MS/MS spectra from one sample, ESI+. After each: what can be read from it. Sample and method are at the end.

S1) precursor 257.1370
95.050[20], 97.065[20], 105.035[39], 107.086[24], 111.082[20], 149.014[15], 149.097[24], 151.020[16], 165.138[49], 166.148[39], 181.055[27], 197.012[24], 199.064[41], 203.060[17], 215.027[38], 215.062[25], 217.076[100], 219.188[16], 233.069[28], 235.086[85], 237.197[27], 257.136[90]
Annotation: Small ions: 107.086 C8H11+. No confident formula. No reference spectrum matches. Observed at 3.0 min.

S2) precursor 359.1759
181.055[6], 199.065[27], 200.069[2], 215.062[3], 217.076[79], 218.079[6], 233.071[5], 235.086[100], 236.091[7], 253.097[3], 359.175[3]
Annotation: Tentative formulas, best first: C15H27N4O4S+ 0.09. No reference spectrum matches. Observed at 3.0 min.

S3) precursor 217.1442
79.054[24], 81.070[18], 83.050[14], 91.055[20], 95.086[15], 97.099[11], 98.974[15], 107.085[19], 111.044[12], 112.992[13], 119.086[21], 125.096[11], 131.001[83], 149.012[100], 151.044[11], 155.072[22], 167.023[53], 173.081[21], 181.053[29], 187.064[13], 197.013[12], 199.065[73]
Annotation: Ion formula probably C11H21O4+. Some main peaks are unassigned, so the spectrum may be mixed. Observed at 3.1 min.

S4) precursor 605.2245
167.071[4] = C9H11O3+, 181.051[5] = C9H9O4+, 189.053[1], 249.114[8] = C14H17O4+, 250.116[4], 251.119[2], 265.146[3] = C15H21O4+, 267.157[3], 291.121[18], 292.125[4], 293.138[2], 295.157[2] = C16H23O5+, 321.132[2], 323.150[2], 337.108[6], 345.146[2] = C21H22NaO3+, 365.139[10], 366.143[3], 445.184[4], 495.156[2] = C23H27O12+, 590.197[2], 605.224[100] = C28H38NaO13+ precursor
Annotation: Tentatively Lyoniresinol 9'-glucoside, COc1cc(C2c3c(cc(OC)c(O)c3OC)CC(CO)C2COC2OC(CO)C(O)C(O)C2O)cc(OC)c1O or a related isomer (C28H38O13, [M+Na]+). Class: Lignan glycosides. Observed at 3.1 min.
Chance of each structure for C28H38O13 [M+Na]+: Lyoniresinol 9'-glucoside, COc1cc(C2c3c(cc(OC)c(O)c3OC)CC(CO)C2COC2OC(CO)C(O)C(O)C2O)cc(OC)c1O, p=0.70 | Lyoniresinol 9-glucoside, COc1cc(C2c3c(cc(OC)c(O)c3OC)CC(COC3OC(CO)C(O)C(O)C3O)C2CO)cc(OC)c1O, p=0.03 | other, p=0.27

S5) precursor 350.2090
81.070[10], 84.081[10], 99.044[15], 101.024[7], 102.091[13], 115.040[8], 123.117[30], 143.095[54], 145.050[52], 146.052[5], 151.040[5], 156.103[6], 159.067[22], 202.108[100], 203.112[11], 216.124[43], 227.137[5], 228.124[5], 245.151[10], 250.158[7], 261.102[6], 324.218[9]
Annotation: Small ions: 84.081 C5H10N+. Tentative formulas, best first: C16H33NO5P+ 0.36. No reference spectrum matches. Observed at 3.2 min.

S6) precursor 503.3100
89.060[85] = C4H9O2+, 133.086[100] = C6H13O3+, 177.114[26] = C8H17O4+, 181.050[18] = C9H9O4+, 233.082[21] = C13H13O4+, 247.090[54], 251.128[41] = C14H19O4+, 261.112[85] = C15H17O4+, 265.107[34] = C14H17O5+, 265.142[91] = C15H21O4+, 267.158[43] = C15H23O4+, 275.084[61], 277.105[22], 279.157[17], 283.153[28], 291.123[43], 293.098[18], 293.137[22], 295.153[24], 500.206[19], 501.205[17], 501.244[27]
Annotation: Likely undecaethylene glycol, OCCOCCOCCOCCOCCOCCOCCOCCOCCOCCOCCO (C22H46O12, [M+H]+). Class: Organooxygen compounds. This scan alone may not settle the call. Observed at 3.2 min.
Chance of each structure for C22H46O12 [M+H]+: undecaethylene glycol, OCCOCCOCCOCCOCCOCCOCCOCCOCCOCCOCCO, p=0.79 | other, p=0.21

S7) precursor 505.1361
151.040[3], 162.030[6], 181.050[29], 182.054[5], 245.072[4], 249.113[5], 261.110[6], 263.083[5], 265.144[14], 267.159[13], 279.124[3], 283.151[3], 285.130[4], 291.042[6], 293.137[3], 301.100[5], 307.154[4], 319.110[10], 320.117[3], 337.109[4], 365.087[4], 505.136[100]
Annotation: Ion formula probably C24H25O12+. Observed at 3.3 min.

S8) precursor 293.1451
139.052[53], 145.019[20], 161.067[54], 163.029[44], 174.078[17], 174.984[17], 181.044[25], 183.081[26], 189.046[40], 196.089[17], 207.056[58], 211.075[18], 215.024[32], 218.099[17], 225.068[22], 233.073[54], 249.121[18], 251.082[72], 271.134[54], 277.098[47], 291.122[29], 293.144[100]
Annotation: Probably not a sample metabolite as such: calcium adduct ion, CaC10H27N3O2S+. Observed at 3.3 min.

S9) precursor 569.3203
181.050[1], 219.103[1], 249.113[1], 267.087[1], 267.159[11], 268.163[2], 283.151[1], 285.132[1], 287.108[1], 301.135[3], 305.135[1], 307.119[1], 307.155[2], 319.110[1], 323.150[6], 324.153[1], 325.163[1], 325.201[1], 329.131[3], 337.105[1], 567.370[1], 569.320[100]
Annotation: Composition C24H50NaO13+; not identified further. This ion alone may not settle the call. Observed at 3.3 min.

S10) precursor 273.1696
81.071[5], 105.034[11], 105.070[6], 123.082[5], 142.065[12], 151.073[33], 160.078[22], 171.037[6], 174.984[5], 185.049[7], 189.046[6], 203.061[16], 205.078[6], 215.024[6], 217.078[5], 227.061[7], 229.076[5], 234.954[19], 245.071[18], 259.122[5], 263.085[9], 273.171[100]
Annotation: Small ions: 123.082 C8H11O+, 81.071 C6H9+. No confident formula. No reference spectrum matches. Observed at 3.3 min.

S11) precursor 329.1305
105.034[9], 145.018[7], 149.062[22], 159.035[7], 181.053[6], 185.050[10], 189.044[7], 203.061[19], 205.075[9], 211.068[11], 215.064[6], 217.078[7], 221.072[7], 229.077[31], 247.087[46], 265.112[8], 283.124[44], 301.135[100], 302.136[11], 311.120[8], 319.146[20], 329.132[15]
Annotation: Mass differences fit CO to 301.135, CH2O2 to 283.124. Tentative formulas, best first: C18H18FN2O3+ 0.68. Top candidate: [M+H]+ of C18H17FN2O3. Assuming C18H18FN2O3+: assigned ions: 311.120 C18H16FN2O2+, 301.135 C17H18FN2O2+, 283.124 C17H16FN2O+, 265.112 C17H14FN2+, 215.064 C12H8FN2O+, 211.068 C13H8FN2+, 203.061 C11H8FN2O+, 189.044 C10H6FN2O+, 185.050 C11H6FN2+, 159.035 C9H4FN2+. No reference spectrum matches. Observed at 3.3 min.

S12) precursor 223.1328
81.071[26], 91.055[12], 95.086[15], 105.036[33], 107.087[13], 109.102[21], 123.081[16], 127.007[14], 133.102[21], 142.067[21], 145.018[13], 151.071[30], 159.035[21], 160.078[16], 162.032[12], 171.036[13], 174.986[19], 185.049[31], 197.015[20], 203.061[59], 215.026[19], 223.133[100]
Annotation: Ion formula probably C13H19O3+. This scan alone may not settle the call. Some main peaks are unassigned, so the spectrum may be mixed. Observed at 3.3 min.

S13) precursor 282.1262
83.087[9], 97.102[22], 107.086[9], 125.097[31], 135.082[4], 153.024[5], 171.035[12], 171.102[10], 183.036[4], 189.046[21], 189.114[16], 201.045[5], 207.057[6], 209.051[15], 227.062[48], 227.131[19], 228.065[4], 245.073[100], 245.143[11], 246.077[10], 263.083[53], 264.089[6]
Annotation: Small ions: 107.086 C8H11+, 97.102 C7H13+, 83.087 C6H11+. Tentative formulas, best first: C15H21ClNO2+ 0.32. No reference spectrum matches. Observed at 3.4 min.

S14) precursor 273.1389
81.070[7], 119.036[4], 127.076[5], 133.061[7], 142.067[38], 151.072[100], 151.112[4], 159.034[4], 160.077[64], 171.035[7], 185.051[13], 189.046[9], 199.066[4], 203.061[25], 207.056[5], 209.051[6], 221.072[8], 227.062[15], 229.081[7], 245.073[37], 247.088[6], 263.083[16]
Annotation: Probably not a sample metabolite as such: calcium adduct ion, CaC12H25O4+. Observed at 3.4 min.

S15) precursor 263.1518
79.055[14] = C6H7+, 81.071[14] = C6H9+, 83.087[36] = C6H11+, 93.072[7] = C7H9+, 97.102[73] = C7H13+, 107.087[35] = C8H11+, 123.081[11] = C8H11O+, 125.097[100] = C8H13O+, 126.101[6], 133.102[6] = C10H13+, 135.081[15] = C9H11O+, 151.073[9], 151.113[11] = C10H15O+, 153.093[10] = C9H13O2+, 171.103[24] = C9H15O3+ (loss of C3H8O3), 189.115[42] = C9H17O4+ (loss of C3H6O2), 203.062[6], 209.156[8], 227.130[33] = C12H19O4+ (loss of 2 H2O), 245.073[7], 245.142[11], 249.148[7]
Annotation: Probably MG 9:1;O2, C12H22O6, as [M+H]+. Observed at 3.4 min.

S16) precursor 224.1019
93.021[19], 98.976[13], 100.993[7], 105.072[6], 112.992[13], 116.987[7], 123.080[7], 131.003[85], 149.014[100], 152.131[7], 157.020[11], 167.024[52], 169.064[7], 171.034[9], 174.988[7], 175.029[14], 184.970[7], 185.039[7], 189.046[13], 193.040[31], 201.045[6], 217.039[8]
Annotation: No confident formula. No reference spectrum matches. Observed at 3.4 min.

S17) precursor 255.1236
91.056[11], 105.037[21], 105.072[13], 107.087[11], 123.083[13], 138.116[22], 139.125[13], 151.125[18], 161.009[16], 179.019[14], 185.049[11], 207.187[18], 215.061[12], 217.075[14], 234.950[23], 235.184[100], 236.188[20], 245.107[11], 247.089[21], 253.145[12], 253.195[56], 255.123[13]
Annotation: Ion formula probably C13H19O5+. This scan alone may not settle the call. Some main peaks are unassigned, so the spectrum may be mixed. Observed at 3.4 min.

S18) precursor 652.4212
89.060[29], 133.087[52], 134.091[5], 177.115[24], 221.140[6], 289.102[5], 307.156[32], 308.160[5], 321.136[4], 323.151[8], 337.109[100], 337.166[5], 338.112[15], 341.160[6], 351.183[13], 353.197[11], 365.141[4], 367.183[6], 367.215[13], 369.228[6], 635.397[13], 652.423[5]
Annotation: Mass differences fit NH3 to 635.397. Small ions: 89.060 C4H9O2+. Possible markers: 89.060 (polyethylene glycol unit). Tentative formulas, best first: C32H63NO10P+ 0.27. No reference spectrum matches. Observed at 3.5 min.

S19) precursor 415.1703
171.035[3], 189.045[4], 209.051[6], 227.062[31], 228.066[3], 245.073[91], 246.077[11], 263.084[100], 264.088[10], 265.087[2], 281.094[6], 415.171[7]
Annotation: Tentative formulas, best first: C22H27N2O4S+ 0.36. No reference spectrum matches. Observed at 3.5 min.

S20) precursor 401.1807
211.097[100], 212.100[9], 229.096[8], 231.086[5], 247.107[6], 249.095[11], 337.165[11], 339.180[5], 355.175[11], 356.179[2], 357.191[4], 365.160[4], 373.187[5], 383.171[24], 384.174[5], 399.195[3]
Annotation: Mass differences fit H2O to 383.171, CH2O2 to 355.175, CH2O2 + H2O to 337.165. No confident formula. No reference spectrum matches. Observed at 3.5 min.

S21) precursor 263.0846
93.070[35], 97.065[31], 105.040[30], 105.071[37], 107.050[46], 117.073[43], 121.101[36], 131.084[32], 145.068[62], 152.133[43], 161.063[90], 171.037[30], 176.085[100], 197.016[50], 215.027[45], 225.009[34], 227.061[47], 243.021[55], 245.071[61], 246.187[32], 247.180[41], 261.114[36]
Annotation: Tentative formulas, best first: C13H15N2O2S+ 0.36. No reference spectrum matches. Observed at 3.6 min.

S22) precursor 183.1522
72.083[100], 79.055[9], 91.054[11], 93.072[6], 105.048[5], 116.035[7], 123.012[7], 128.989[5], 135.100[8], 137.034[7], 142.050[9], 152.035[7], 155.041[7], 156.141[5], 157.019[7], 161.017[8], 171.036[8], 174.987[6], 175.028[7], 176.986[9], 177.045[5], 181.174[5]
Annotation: Small ions: 93.072 C7H9+, 79.055 C6H7+, 72.083 C4H10N+. No confident formula. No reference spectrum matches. Observed at 3.6 min.

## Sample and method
Sample origin: Homo sapiens
Acquired on: impact
This injection: material: Stool; method: C18 RP-UHPLC, positive mode, Bruker Maxis Impact
Data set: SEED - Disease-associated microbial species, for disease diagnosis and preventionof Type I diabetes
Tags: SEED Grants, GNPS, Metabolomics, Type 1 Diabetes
